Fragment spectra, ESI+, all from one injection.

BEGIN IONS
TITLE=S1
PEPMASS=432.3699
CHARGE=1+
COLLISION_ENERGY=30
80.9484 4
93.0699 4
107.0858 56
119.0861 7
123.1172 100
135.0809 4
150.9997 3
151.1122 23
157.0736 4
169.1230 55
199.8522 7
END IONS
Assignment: Best ion formula, uncertain: C24H50NO5+. The call may need more than this one scan. (p = 0.69). Eluted at 2.3 min.
Peak formulas, by exact mass: 107.0858 C8H11+ | 119.0861 C9H11+ | 123.1172 C9H15+ | 151.1122 C10H15O+ | 169.1230 C10H17O2+
Chance of each structure for C24H46O5 [M+NH4]+: 2-[2-(2-hydroxyethoxy)ethoxy]ethyl (Z)-octadec-9-enoate, CCCCCCCCC=CCCCCCCCC(=O)OCCOCCOCCO, p=0.30 | none of these, p=0.70

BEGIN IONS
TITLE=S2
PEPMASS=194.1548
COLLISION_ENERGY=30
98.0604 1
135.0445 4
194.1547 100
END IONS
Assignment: Ion formula C12H20NO+; adduct and structure open. Possibly formed in the source. Eluted at 3.1 min.

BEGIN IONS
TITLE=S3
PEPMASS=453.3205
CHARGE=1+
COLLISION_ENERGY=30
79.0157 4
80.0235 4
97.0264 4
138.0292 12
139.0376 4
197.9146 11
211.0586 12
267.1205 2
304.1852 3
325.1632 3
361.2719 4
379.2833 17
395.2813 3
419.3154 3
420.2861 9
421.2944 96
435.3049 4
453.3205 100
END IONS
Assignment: Losses from the precursor: CH4O to 421.2944. Tentative formulas, best first: C24H46NaO6+ 0.15. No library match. Eluted at 3.3 min.

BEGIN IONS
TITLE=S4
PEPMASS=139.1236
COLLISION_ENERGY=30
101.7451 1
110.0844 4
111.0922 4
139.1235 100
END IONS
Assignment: Ion formula C8H15N2+; adduct and structure open. A better scan would help confirm this. (p = 0.97). Eluted at 3.4 min.
Peak formulas, by exact mass: 111.0922 C6H11N2+ (C2H4 lost) | 139.1235 precursor

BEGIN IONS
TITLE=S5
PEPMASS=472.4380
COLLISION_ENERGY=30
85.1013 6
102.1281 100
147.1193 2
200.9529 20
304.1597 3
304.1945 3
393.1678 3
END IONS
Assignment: Tentative formulas, best first: C28H58NO4+ 0.81. If C28H58NO4+: fragment formulas: 102.1281 C6H16N+, 85.1013 C6H13+. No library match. Eluted at 3.6 min.

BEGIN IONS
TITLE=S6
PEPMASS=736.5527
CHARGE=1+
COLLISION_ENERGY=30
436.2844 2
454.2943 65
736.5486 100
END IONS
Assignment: C44H75NNaO6+; most likely C44H75NO6 as [M+Na]+. No structure assigned. Class: Steroids and steroid derivatives. A better scan would help confirm this. (p = 0.90). Eluted at 4.6 min.
Peak formulas, by exact mass: 454.2943 C26H41NNaO4+ | 736.5486 precursor
Chance of each structure for C44H75NO6 [M+Na]+: CCCCCCCCC=CCCCCCCCC(=O)OC1CCC2(C)C(CCC3C2CC(O)C2(C)C(C(C)CCC(=O)NCC(=O)O)CCC32)C1 (in silico), p=0.07 | CCCCCCCCC=CCCCCCCCC(=O)OC1CC2C(CCC3CC(O)CCC32C)C2CCC(C(C)CCC(=O)NCC(=O)O)C12C (in silico), p=0.04 | none of these, p=0.89

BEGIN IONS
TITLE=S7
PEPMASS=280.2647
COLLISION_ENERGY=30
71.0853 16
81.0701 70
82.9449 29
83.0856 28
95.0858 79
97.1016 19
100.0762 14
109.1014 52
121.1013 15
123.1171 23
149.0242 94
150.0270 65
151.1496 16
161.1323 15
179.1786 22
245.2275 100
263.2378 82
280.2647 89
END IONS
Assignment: A weak lead: FA 18:2 amide, C18H33NO, [M+H]+. (p = 0.58). Eluted at 6.8 min.
Peak formulas, by exact mass: 71.0853 C5H11+ | 81.0701 C6H9+ | 83.0856 C6H11+ | 95.0858 C7H11+ | 97.1016 C7H13+ | 100.0762 C5H10NO+ | 109.1014 C8H13+ | 121.1013 C9H13+ | 123.1171 C9H15+ | 151.1496 C11H19+ | 245.2275 C18H29+ (H2O + NH3 lost) | 263.2378 C18H31O+ (NH3 lost) | 280.2647 precursor

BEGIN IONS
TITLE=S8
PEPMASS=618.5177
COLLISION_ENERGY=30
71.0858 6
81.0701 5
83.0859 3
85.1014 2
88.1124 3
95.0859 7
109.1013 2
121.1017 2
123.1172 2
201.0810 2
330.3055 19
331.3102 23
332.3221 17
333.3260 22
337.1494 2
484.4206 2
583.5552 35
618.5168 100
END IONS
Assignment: Low-mass fragments fit 121.1017 C9H13+, 95.0859 C7H11+, 88.1124 C5H14N+, 85.1014 C6H13+, 83.0859 C6H11+, 81.0701 C6H9+, 71.0858 C5H11+. No confident formula. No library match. The spectrum may be mixed. Eluted at 7.0 min.

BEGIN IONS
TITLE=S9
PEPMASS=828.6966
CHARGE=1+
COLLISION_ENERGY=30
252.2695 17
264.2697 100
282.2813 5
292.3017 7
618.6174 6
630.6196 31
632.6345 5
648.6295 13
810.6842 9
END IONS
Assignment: C48H94NO9+; most likely C48H93NO9 as [M+H]+. No structure assigned. Class: Sphingolipids. (p = 0.96). Eluted at 7.6 min.
Peak formulas, by exact mass: 252.2695 C17H34N+ | 264.2697 C18H34N+ | 292.3017 C20H38N+ | 630.6196 C42H80NO2+ | 632.6345 C42H82NO2+ | 648.6295 C42H82NO3+ | 810.6842 C48H92NO8+ (H2O lost)

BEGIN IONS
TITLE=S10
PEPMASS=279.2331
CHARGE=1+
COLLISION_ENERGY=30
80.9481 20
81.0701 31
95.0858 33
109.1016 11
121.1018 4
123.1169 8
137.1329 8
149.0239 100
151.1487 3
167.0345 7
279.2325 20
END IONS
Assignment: Ion formula C18H31O2+; adduct and structure open. Some main peaks are unassigned, so the spectrum may be mixed. Eluted at 8.2 min.

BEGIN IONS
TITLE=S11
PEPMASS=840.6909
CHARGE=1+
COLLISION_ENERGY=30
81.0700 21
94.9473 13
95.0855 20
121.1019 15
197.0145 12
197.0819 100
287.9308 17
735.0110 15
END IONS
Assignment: Low-mass fragments fit 121.1019 C9H13+, 95.0855 C7H11+, 81.0700 C6H9+. No confident formula. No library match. Eluted at 8.7 min.

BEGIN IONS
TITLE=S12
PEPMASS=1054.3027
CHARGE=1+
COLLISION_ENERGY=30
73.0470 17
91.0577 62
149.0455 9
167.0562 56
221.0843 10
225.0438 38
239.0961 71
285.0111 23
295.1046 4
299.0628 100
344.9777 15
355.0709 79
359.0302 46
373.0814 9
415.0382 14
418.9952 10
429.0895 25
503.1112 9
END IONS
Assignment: Reads as siloxane background ion. (p = 0.95). Eluted at 9.0 min.

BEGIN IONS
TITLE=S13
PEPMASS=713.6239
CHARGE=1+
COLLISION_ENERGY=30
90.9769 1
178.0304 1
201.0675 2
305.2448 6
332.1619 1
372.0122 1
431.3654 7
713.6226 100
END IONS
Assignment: Best ion formula, uncertain: C48H82NaO2+. This ion alone may not settle the call. Eluted at 10.1 min.

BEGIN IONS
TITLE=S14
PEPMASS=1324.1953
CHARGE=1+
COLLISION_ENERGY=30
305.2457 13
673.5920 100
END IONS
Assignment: Best ion formula, uncertain: C90H156NaO4+. This ion alone may not settle the call. Some main peaks are unassigned, so the spectrum may be mixed. Eluted at 11.0 min.

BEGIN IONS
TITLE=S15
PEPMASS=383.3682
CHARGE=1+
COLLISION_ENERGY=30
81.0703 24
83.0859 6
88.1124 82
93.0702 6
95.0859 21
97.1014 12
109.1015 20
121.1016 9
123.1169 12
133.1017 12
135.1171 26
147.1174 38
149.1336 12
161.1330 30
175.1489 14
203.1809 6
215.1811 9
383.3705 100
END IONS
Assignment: Ion formula C28H47+; adduct and structure open. Class: Steroids and steroid derivatives. (p = 1.00). Eluted at 11.2 min.
Peak formulas, by exact mass: 81.0703 C6H9+ | 83.0859 C6H11+ | 93.0702 C7H9+ | 95.0859 C7H11+ | 97.1014 C7H13+ | 109.1015 C8H13+ | 121.1016 C9H13+ | 123.1169 C9H15+ | 133.1017 C10H13+ | 135.1171 C10H15+ | 147.1174 C11H15+ | 149.1336 C11H17+ | 161.1330 C12H17+ | 175.1489 C13H19+ | 203.1809 C15H23+ | 215.1811 C16H23+ | 383.3705 precursor
Chance of each structure: Campesterol, CC(C)C(C)CCC(C)C1CCC2C3CC=C4CC(O)CCC4(C)C3CCC12C as [M+H-H2O]+, p=0.30 | 6alpha-hydroxycampestanol, CC(C)C(C)CCC(C)C1CCC2C3CC(O)C4CC(O)CCC4(C)C3CCC12C as [M+H-2H2O]+, p=0.04 | none of these, p=0.66

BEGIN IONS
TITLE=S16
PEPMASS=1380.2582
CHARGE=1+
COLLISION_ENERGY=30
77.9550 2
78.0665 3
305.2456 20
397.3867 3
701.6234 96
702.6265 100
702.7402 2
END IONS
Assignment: Ion formula C94H164NaO4+; adduct and structure open. This ion alone may not settle the call. Some main peaks are unassigned, so the spectrum may be mixed. Eluted at 11.3 min.

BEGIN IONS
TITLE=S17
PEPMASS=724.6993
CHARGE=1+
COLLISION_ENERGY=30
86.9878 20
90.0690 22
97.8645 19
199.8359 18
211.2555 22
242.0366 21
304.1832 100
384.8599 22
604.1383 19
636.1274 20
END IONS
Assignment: Tentative formulas, best first: C49H90NO2+ 0.29. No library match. Eluted at 11.3 min.

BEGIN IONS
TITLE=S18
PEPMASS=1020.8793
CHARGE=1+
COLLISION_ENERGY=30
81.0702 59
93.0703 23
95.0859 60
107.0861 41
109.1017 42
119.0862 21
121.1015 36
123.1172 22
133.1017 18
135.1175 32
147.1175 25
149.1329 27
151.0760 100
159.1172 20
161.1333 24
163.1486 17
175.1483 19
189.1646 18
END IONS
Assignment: Low-mass fragments fit 163.1486 C12H19+, 161.1333 C12H17+, 159.1172 C12H15+, 151.0760 C9H11O2+, 149.1329 C11H17+, 147.1175 C11H15+, 135.1175 C10H15+, 133.1017 C10H13+, 123.1172 C9H15+, 121.1015 C9H13+, 119.0862 C9H11+, 109.1017 C8H13+, 107.0861 C8H11+, 95.0859 C7H11+, 93.0703 C7H9+, 81.0702 C6H9+. No confident formula. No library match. Eluted at 11.3 min.

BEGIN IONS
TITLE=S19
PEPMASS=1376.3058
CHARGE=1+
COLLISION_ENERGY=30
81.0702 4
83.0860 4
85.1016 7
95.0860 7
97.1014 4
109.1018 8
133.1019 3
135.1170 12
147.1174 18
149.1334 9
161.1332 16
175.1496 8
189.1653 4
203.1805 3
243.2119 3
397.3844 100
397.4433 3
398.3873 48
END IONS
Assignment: Low-mass fragments fit 161.1332 C12H17+, 149.1334 C11H17+, 147.1174 C11H15+, 135.1170 C10H15+, 109.1018 C8H13+, 95.0860 C7H11+, 85.1016 C6H13+. No confident formula. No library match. Eluted at 11.3 min.

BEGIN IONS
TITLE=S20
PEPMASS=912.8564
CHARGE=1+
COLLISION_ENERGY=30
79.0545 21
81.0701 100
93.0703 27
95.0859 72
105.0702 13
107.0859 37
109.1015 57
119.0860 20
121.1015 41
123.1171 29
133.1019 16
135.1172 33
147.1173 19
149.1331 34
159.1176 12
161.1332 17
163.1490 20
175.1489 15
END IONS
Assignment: Best ion formula, uncertain: C63H110NO2+. (p = 0.58). Eluted at 11.9 min.
Peak formulas, by exact mass: 79.0545 C6H7+ | 81.0701 C6H9+ | 93.0703 C7H9+ | 95.0859 C7H11+ | 105.0702 C8H9+ | 107.0859 C8H11+ | 109.1015 C8H13+ | 119.0860 C9H11+ | 121.1015 C9H13+ | 123.1171 C9H15+ | 133.1019 C10H13+ | 135.1172 C10H15+ | 147.1173 C11H15+ | 149.1331 C11H17+ | 159.1176 C12H15+ | 161.1332 C12H17+ | 163.1490 C12H19+ | 175.1489 C13H19+
Chance of each structure for C63H106O2 [M+NH4]+: CCCCCCCCC=CCCCCCCCC(=O)OCC=C(C)CCC=C(C)CCC=C(C)CCC=C(C)CCC=C(C)CCC=C(C)CCC=C(C)CCC=C(C)CCC=C(C)C, p=0.37 | none of these, p=0.63

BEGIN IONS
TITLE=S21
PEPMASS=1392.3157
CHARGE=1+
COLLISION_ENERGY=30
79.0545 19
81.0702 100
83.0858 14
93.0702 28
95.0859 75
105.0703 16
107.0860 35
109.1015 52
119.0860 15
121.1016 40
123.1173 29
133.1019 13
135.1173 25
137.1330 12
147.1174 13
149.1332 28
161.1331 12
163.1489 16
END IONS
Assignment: Low-mass fragments fit 163.1489 C12H19+, 161.1331 C12H17+, 149.1332 C11H17+, 147.1174 C11H15+, 137.1330 C10H17+, 135.1173 C10H15+, 133.1019 C10H13+, 123.1173 C9H15+, 121.1016 C9H13+, 119.0860 C9H11+, 109.1015 C8H13+, 107.0860 C8H11+, 105.0703 C8H9+, 95.0859 C7H11+, 93.0702 C7H9+, 83.0858 C6H11+, 81.0702 C6H9+, 79.0545 C6H7+. No confident formula. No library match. Eluted at 12.5 min.

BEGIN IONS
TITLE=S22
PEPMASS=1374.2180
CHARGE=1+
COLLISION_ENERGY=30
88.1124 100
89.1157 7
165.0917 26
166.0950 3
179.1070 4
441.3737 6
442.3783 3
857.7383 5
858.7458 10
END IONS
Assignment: Low-mass fragments fit 165.0917 C10H13O2+, 88.1124 C5H14N+. No confident formula. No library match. Eluted at 12.5 min.

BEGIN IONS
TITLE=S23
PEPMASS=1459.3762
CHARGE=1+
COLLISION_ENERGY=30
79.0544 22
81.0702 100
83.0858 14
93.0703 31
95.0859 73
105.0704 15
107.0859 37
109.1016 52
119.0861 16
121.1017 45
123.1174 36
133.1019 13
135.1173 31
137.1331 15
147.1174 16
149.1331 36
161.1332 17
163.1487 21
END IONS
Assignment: Low-mass fragments fit 163.1487 C12H19+, 161.1332 C12H17+, 149.1331 C11H17+, 147.1174 C11H15+, 137.1331 C10H17+, 135.1173 C10H15+, 133.1019 C10H13+, 123.1174 C9H15+, 121.1017 C9H13+, 119.0861 C9H11+, 109.1016 C8H13+, 107.0859 C8H11+, 105.0704 C8H9+, 95.0859 C7H11+, 93.0703 C7H9+, 83.0858 C6H11+, 81.0702 C6H9+, 79.0544 C6H7+. No confident formula. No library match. Eluted at 12.5 min.

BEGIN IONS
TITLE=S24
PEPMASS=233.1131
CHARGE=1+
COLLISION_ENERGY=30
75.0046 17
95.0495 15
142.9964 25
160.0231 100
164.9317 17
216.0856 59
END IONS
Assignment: Losses from the precursor: NH3 to 216.0856. Low-mass fragments fit 95.0495 C6H7O+. No confident formula. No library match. Eluted at 13.0 min.

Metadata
Organism: Homo sapiens
Mass spectrometer: Thermo Q Exactive Plus Orbitrap
Time: time point 15
Material: jejunum lumen supernatant
Method: CSH, positive mode
Run details: factor: Time point 15
Title: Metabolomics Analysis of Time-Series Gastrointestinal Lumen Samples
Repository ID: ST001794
